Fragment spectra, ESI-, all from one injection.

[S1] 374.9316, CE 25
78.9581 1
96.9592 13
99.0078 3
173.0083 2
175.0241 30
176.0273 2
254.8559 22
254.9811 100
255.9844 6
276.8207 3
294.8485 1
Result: Reads as inorganic or metal-containing ion. (p = 0.80).

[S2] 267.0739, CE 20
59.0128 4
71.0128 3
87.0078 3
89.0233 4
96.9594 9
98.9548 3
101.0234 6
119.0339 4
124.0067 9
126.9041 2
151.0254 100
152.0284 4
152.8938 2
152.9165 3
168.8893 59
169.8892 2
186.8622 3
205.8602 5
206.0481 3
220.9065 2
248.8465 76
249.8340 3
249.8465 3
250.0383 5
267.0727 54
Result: The ion is C10H11N4O5-. A better scan would help confirm this.

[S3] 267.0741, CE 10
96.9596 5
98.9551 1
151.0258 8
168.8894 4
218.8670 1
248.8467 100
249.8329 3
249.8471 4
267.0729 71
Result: The ion is C10H11N4O5-. A better scan would help confirm this. Some main peaks are unassigned, so the spectrum may be mixed.

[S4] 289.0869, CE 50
59.0129 3
62.9902 9 CH3OS-
71.0130 2
79.9565 7
82.0290 8 C4H4NO-
84.0084 61 C3H2NO2-
85.0284 3
87.0077 3
92.0257 2
96.9594 100 HO4S-
98.9552 16
99.0078 8 C4H3O3-
110.0240 15 C5H4NO2-
114.0553 53 C5H8NO2-
130.0503 9 C5H8NO3-
145.8895 1
152.8943 8
152.9168 33
154.0740 2
155.0817 7 C7H11N2O2-
177.8900 1
179.8820 11
185.8921 8
186.8921 1
187.8881 2
198.9804 1
208.0970 2
243.8496 3
244.9321 5
Result: Best ion formula, uncertain: C11H17N2O5S-. (p = 0.57).

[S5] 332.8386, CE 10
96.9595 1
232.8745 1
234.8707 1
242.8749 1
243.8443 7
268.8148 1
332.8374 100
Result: Reads as inorganic or metal-containing ion. (p = 0.80).

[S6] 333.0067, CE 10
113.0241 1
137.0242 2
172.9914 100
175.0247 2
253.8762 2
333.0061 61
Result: Ranked ion formulas (unconfirmed): C15H9O7S- (91% of fragment height).

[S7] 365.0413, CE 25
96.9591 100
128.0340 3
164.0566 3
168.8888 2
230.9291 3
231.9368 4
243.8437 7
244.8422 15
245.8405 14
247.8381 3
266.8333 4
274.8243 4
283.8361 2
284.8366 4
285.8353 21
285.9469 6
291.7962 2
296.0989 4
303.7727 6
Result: Reads as inorganic or metal-containing ion. (p = 0.80).

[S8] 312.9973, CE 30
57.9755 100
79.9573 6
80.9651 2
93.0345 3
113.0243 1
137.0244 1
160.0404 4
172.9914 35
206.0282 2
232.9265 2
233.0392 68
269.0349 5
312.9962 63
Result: Mass differences fit SO3 to 233.0392. Ranked ion formulas (unconfirmed): C11H9N2O5S2- (91% of fragment height).

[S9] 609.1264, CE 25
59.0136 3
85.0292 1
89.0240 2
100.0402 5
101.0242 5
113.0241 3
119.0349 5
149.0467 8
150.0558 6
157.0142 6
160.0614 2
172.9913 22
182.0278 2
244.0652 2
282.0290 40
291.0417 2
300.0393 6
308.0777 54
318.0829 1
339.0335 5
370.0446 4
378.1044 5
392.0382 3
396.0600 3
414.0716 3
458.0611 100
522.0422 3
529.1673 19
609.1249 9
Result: Mass differences fit SO3 to 529.1673. Low-mass fragments fit 100.0402 C4H6NO2-.

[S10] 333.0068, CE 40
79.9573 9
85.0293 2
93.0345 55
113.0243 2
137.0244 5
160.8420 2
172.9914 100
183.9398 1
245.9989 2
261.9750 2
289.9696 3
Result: Ranked ion formulas (unconfirmed): C15H9O7S- (83% of fragment height). Top candidate: [M-H]- of C15H10O7S.

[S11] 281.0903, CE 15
135.0311 2 C5H3N4O-
149.0468 48 C6H5N4O-
237.9631 1
281.0894 100 C11H13N4O5- precursor
Result: Best ion formula, uncertain: C11H13N4O5-. (p = 0.66).

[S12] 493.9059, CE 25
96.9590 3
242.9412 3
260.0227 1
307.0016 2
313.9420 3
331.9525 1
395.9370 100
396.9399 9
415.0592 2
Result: Reads as inorganic or metal-containing ion. (p = 0.80).

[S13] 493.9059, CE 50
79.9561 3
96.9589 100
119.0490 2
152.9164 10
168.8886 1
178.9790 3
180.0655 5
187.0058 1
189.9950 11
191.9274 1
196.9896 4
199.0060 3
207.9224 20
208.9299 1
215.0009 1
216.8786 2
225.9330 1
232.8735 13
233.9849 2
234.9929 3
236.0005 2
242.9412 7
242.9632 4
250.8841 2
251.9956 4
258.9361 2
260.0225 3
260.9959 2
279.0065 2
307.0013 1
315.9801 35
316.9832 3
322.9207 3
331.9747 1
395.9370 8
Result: Reads as inorganic or metal-containing ion. A better scan would help confirm this. (p = 0.78).

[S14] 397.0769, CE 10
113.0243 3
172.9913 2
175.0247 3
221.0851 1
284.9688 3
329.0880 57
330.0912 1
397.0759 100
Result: Low-mass fragments fit 113.0243 C5H5O3-.

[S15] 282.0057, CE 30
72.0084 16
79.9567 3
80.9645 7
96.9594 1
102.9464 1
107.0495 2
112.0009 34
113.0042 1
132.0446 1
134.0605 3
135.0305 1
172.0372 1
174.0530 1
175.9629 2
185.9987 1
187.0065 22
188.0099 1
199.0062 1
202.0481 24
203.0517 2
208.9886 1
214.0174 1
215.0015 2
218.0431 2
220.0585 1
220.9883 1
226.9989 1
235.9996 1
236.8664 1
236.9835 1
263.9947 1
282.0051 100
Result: Mass differences fit SO3 to 202.0481. Low-mass fragments fit 72.0084 C2H2NO2-.

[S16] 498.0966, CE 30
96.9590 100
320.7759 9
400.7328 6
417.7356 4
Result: Reads as inorganic or metal-containing ion. (p = 0.80).

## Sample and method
Species named by the depositors: Homo sapiens
Dataset: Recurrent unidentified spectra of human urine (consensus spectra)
